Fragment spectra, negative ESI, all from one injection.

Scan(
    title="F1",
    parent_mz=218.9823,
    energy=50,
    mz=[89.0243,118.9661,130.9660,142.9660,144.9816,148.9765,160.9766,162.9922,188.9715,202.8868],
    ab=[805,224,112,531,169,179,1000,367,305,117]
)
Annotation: Likely inorganic or metal-containing ion. (p = 0.80).

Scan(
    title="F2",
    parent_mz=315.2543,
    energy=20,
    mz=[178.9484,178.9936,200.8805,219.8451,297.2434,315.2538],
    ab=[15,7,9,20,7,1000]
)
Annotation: Ion C18H35O4-, likely [M-H]- of C18H36O4; structure open.

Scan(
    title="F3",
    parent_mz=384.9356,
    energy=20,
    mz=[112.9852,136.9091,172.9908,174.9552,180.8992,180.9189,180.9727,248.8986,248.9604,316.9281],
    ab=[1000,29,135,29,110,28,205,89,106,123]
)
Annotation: Likely inorganic or metal-containing ion. (p = 0.80).

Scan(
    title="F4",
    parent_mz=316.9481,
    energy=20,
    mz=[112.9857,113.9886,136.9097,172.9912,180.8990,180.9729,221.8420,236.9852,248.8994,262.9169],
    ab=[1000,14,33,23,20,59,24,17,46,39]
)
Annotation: Likely inorganic or metal-containing ion. (p = 0.80).

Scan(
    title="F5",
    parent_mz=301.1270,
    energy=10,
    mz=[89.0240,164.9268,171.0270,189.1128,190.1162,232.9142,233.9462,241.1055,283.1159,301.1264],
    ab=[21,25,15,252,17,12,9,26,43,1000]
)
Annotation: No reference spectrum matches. No confident formula. Neutral losses: H2O to 283.1159, C2H4O2 to 241.1055. Small ions: 89.0240 C3H5O3-.

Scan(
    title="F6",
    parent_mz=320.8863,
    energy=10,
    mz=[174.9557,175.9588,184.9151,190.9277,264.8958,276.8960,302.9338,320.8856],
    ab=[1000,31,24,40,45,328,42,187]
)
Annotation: Likely inorganic or metal-containing ion. (p = 0.80).

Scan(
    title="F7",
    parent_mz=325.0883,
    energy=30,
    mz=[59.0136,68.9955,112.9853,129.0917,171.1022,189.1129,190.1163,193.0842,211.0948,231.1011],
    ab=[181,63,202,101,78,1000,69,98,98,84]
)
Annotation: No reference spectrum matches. No confident formula. Small ions: 171.1022 C9H15O3-, 129.0917 C7H13O2-, 59.0136 C2H3O2-.

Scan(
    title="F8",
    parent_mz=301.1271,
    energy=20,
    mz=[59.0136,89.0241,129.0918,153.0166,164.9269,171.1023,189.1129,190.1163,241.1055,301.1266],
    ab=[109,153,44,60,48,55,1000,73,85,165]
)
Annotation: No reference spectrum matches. No confident formula. Small ions: 171.1023 C9H15O3-, 89.0241 C3H5O3-, 59.0136 C2H3O2-. Possible markers: 89.0241 (lactate).

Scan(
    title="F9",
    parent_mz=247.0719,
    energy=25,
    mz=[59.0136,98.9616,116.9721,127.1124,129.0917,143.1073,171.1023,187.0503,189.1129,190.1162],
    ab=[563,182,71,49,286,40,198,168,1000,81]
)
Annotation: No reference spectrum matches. No confident formula. Neutral losses: C2H4O2 to 187.0503. Small ions: 171.1023 C9H15O3-, 129.0917 C7H13O2-, 59.0136 C2H3O2-.

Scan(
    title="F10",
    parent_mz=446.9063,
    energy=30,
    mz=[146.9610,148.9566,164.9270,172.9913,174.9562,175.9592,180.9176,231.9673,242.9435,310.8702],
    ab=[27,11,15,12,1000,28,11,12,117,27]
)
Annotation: Likely inorganic or metal-containing ion. This scan alone may not settle the call. (p = 0.78).

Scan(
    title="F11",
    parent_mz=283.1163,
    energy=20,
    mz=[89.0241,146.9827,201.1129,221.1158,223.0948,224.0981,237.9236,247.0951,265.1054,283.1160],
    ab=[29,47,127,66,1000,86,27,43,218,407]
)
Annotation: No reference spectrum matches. No confident formula. Neutral losses: H2O to 265.1054, C2H4O2 to 223.0948.

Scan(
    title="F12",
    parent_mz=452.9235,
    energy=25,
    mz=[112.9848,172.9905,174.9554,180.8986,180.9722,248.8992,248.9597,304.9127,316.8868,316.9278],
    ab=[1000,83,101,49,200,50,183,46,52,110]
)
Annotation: Likely inorganic or metal-containing ion. (p = 0.80).

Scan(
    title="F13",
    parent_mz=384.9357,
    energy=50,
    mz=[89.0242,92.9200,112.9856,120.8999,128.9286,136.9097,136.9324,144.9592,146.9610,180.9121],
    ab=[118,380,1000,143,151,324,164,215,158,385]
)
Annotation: Likely inorganic or metal-containing ion. (p = 0.65).

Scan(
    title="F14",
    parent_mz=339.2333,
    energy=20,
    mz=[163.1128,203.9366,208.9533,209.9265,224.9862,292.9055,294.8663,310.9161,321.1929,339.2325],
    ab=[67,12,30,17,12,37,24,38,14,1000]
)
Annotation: Ion C23H31O2-, likely [M-H]- of C23H32O2; structure open.

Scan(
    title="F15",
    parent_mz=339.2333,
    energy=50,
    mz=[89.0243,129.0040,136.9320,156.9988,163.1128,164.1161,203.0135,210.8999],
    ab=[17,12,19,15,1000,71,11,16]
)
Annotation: Likely 2,2`-Methylenebis(6-tert-butyl-p-cresol), Cc1cc(Cc2cc(C)cc(C(C)(C)C)c2O)c(O)c(C(C)(C)C)c1 (C23H32O2, [M-H]-). Class: Benzene and substituted derivatives. (p = 0.80).
Assigned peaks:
- 163.1128 = C11H15O-
Candidates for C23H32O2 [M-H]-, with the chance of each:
- 2,2`-Methylenebis(6-tert-butyl-p-cresol), Cc1cc(Cc2cc(C)cc(C(C)(C)C)c2O)c(O)c(C(C)(C)C)c1 (0.80)
- none of these (0.20)

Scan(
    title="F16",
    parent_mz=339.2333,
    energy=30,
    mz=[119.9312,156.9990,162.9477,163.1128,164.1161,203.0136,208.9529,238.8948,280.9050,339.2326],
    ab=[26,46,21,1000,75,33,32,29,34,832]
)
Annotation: [M-H]- of C23H32O2; best candidate, uncertain: 2,2`-Methylenebis(6-tert-butyl-p-cresol), Cc1cc(Cc2cc(C)cc(C(C)(C)C)c2O)c(O)c(C(C)(C)C)c1. Class: Benzene and substituted derivatives. (p = 0.58).
Assigned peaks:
- 339.2326 = C23H31O2- precursor
- 163.1128 = C11H15O-
Candidates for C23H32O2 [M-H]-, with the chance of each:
- 2,2`-Methylenebis(6-tert-butyl-p-cresol), Cc1cc(Cc2cc(C)cc(C(C)(C)C)c2O)c(O)c(C(C)(C)C)c1 (0.58)
- Cc1cc(O)c(C(C)(C)C)cc1Cc1cc(C(C)(C)C)c(O)cc1C (0.06)
- CCC(C)(C)c1ccc(O)c(Cc2cc(C(C)(C)CC)ccc2O)c1 (0.05)
- Cc1cc(C(C)(C)C)cc(Cc2cc(C(C)(C)C)cc(C)c2O)c1O (0.05)
- Cc1cc(C(C)(C)C)cc(O)c1Cc1c(C)cc(C(C)(C)C)cc1O (0.04)
- none of these (0.22)

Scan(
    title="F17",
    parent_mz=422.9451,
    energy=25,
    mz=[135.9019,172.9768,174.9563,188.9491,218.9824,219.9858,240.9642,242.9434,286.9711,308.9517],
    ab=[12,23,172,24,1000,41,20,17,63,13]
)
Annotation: Likely inorganic or metal-containing ion. (p = 0.80).

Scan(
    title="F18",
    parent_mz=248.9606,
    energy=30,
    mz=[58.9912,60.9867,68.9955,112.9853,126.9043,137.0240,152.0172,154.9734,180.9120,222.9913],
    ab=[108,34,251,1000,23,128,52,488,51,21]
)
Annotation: Likely inorganic or metal-containing ion. (p = 0.80).

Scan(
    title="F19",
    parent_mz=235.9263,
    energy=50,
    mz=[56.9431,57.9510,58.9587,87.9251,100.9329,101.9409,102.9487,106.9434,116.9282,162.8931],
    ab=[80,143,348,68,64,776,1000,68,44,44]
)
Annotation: Likely inorganic or metal-containing ion. (p = 0.80).

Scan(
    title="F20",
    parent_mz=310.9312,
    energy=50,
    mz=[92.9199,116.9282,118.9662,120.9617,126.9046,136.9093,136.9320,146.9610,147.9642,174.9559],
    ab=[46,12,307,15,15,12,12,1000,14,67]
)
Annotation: Likely inorganic or metal-containing ion. This scan alone may not settle the call. (p = 0.78).

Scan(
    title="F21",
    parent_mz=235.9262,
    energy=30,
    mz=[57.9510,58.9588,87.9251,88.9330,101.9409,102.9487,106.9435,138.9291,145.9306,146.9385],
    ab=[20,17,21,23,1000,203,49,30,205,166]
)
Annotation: Likely inorganic or metal-containing ion. (p = 0.80).

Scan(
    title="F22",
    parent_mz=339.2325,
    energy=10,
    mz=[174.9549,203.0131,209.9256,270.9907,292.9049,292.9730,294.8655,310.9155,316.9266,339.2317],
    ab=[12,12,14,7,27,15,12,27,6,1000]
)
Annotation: Composition C23H31O2-; not identified further. This scan alone may not settle the call.

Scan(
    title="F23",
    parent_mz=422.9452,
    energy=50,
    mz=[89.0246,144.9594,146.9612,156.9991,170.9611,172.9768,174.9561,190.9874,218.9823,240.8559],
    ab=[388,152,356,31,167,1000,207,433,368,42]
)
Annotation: Likely inorganic or metal-containing ion. (p = 0.80).

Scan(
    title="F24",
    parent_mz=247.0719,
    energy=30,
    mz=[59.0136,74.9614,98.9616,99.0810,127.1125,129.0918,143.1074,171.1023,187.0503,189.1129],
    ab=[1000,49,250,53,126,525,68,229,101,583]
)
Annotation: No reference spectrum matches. No confident formula. Neutral losses: C2H4O2 to 187.0503. Small ions: 171.1023 C9H15O3-, 143.1074 C8H15O2-, 129.0918 C7H13O2-, 127.1125 C8H15O-, 59.0136 C2H3O2-.

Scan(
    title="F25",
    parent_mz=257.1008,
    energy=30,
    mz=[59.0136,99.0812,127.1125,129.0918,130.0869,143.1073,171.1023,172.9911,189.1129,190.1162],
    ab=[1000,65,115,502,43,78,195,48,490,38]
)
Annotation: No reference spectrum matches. No confident formula. Small ions: 171.1023 C9H15O3-, 143.1073 C8H15O2-, 129.0918 C7H13O2-, 127.1125 C8H15O-, 99.0812 C6H11O-, 59.0136 C2H3O2-.

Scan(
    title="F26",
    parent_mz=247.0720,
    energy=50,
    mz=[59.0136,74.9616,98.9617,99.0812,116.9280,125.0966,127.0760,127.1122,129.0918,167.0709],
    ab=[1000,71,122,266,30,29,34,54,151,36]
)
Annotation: Tentative composition C12H11N2O4-. (p = 0.58).
Assigned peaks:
- 59.0136 = C2H3O2-

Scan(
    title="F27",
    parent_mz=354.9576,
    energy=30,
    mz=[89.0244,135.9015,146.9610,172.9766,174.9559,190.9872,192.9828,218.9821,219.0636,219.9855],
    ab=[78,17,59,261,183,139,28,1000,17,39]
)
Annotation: Likely inorganic or metal-containing ion. (p = 0.80).

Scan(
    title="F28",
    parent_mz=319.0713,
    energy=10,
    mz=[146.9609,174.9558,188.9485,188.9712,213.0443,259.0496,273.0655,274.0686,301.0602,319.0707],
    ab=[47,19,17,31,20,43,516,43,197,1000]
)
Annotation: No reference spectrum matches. No confident formula. Neutral losses: H2O to 301.0602, CH2O2 to 273.0655.

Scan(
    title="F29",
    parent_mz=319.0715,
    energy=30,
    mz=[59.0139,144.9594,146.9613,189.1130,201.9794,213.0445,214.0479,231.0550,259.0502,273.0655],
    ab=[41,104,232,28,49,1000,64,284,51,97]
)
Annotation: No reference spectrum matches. Candidate ion formulas, none certain: C10H15N4O6S-, score 0.49.

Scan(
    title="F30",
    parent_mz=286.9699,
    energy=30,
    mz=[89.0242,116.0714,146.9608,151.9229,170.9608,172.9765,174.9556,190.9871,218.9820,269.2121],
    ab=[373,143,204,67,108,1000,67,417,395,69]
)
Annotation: Likely inorganic or metal-containing ion. (p = 0.80).

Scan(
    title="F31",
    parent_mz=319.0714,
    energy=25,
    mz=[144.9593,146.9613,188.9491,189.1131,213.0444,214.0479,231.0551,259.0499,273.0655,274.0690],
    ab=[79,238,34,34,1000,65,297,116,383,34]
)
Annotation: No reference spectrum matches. Candidate ion formulas, none certain: C10H15N4O6S-, score 0.39. Neutral losses: CH2O2 to 273.0655, C2H4O2 to 259.0499.

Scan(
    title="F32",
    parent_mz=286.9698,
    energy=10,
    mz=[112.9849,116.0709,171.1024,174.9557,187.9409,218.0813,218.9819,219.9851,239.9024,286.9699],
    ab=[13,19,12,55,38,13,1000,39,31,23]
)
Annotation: Likely inorganic or metal-containing ion. (p = 0.80).

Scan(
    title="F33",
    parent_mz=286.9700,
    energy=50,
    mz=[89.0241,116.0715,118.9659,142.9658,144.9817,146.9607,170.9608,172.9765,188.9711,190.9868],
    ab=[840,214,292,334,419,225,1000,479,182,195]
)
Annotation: Likely inorganic or metal-containing ion. (p = 0.80).

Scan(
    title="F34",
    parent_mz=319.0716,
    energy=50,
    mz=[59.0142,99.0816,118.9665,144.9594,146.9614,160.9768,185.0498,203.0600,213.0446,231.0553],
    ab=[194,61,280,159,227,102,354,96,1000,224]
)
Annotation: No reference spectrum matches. Candidate ion formulas, none certain: C10H15N4O6S-, score 0.52. If C10H15N4O6S-: fragments: 231.0553 C7H11N4O3S-, 213.0446 C7H9N4O2S-, 203.0600 C6H11N4O2S-, 185.0498 C6H9N4OS-, 144.9594 C4HO4S-, 99.0816 C6H11O-, 59.0142 C2H3O2-.

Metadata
Study organism: Homo sapiens
Data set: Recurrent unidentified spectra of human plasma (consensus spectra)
